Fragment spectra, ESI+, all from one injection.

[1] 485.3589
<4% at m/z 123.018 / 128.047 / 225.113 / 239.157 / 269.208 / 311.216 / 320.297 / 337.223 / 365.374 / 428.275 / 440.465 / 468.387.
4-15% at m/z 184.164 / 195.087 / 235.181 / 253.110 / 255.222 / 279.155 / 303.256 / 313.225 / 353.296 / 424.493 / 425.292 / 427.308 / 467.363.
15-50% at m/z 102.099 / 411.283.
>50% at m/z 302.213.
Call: Ion formula C26H49N2O6+; adduct and structure open. This scan alone may not settle the call. Some main peaks are unassigned, so the spectrum may be mixed. tR 317 s.

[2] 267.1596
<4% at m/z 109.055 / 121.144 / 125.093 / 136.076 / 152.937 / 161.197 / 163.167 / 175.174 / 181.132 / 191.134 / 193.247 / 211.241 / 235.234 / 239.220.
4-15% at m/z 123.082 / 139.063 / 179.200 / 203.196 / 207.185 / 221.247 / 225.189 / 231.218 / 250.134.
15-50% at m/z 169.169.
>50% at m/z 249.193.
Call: Ion formula C15H23O4+; adduct and structure open. This scan alone may not settle the call. Some main peaks are unassigned, so the spectrum may be mixed. tR 323 s.

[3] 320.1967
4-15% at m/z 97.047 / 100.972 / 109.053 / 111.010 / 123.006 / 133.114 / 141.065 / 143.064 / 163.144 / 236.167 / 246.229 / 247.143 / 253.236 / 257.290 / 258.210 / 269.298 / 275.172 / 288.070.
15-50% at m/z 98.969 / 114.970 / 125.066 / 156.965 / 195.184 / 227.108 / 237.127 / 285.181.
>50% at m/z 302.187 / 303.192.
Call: Ion formula probably C17H26N3O3+. tR 326 s.

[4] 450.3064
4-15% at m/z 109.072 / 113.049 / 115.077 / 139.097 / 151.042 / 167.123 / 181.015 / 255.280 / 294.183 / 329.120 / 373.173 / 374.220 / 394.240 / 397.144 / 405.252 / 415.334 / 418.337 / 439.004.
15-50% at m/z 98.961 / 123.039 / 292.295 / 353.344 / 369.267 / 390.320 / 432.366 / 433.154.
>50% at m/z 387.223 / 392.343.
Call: Fragments with one fitting formula: 139.097 C6H11N4+. tR 346 s.

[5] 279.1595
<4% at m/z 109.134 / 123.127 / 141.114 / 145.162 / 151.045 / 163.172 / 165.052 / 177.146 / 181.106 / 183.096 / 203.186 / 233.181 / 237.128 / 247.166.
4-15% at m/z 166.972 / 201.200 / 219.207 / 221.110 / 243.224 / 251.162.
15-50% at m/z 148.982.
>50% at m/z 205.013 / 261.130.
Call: Ion formula C16H23O4+; adduct and structure open. This scan alone may not settle the call. Some main peaks are unassigned, so the spectrum may be mixed. tR 355 s.

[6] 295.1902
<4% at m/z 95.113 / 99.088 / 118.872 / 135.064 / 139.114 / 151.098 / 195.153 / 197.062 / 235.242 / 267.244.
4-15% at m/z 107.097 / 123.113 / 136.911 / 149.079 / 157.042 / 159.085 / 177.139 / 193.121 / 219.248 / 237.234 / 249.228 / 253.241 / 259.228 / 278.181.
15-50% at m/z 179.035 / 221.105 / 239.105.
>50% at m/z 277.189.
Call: Ion formula C17H27O4+; adduct and structure open. This scan alone may not settle the call. Some main peaks are unassigned, so the spectrum may be mixed. tR 367 s.

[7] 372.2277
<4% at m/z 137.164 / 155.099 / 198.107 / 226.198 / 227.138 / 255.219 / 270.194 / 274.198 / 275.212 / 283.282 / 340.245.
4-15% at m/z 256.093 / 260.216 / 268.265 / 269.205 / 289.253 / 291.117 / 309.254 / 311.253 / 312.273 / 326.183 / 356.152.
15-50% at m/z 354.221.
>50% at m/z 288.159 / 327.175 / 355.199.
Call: Ion formula probably C21H30N3O3+. tR 375 s.

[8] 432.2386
<4% at m/z 119.049 / 275.103 / 384.222.
4-15% at m/z 129.055 [C6H9O3+] / 147.065 [C6H11O4+] / 267.123 [C14H19O5+] / 274.099 / 387.181 [C22H27O6+ loss of C2H7N].
15-50% at m/z 121.065 [C8H9O+].
>50% at m/z 105.070 [C8H9+].
Call: Ion formula probably C24H34NO6+. tR 377 s.

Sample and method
Organism: Homo sapiens
Acquired on: LTQ Orbitrap Velos
Time: 0 h
Material: primary lung fibroblasts
Treatment: icMERS-CoV infection
Method: lipidomics LC-MS/MS, positive mode, HSS T3, LTQ Orbitrap Velos
Data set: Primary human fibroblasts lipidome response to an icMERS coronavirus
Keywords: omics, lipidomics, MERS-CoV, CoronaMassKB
